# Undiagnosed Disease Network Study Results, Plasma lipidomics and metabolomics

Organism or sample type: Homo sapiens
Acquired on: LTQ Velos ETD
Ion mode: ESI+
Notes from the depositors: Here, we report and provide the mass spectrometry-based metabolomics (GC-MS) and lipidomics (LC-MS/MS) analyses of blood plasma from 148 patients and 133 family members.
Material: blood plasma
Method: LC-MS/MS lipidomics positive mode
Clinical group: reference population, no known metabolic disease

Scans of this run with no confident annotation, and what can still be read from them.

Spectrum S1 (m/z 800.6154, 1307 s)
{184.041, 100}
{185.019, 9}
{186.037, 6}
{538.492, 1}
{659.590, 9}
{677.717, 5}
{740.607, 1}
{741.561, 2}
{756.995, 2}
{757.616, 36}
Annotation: Ion formula probably C45H87NO8P+. This scan alone may not settle the call.

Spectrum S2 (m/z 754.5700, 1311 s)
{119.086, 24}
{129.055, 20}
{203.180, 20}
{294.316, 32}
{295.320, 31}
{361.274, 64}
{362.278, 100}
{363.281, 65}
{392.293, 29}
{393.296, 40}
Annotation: Low-mass fragments fit 129.055 C6H9O3+, 119.086 C9H11+.

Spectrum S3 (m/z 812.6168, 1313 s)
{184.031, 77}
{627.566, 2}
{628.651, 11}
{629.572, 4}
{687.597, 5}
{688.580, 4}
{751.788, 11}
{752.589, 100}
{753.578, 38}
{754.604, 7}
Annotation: Ion formula probably C46H87NO8P+.

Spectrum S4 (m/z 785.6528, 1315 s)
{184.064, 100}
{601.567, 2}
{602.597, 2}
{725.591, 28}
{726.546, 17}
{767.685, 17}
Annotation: Probably SM 40:2;O2, C45H89N2O6P, as [M+H]+. Confidence 0.85.
Annotated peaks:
  184.064 = C11H8N2O+•

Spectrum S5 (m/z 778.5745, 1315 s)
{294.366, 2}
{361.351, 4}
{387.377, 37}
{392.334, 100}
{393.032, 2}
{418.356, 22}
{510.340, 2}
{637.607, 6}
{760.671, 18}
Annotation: Ion formula probably C45H81NO7P+.

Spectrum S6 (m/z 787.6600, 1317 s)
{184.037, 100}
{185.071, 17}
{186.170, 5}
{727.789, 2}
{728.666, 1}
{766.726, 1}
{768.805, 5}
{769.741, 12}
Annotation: A weak lead: SM 40:2;O2, C45H89N2O6P, [M+H]+. What was isolated is the M+2 isotope of that ion. Confidence 0.55.

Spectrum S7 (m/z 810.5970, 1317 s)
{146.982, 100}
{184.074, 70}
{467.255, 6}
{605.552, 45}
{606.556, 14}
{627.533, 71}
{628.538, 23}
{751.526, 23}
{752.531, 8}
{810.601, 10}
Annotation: Composition C44H86NNaO8P+; not identified further. This scan alone may not settle the call. Confidence 0.92.
Annotated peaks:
  146.982 = C2H5NaO4P+
  467.255 = C23H41NaO6P+
  605.552 = C39H73O4+
  751.526 = C41H77NaO8P+ (loss of C3H9N)
  810.601 = C44H86NNaO8P+ (precursor)

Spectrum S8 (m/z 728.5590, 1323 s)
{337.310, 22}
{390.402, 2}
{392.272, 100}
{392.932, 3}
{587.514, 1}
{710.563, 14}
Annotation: Ion formula probably C41H79NO7P+. Confidence 0.73.
Annotated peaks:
  337.310 = C22H41O2+
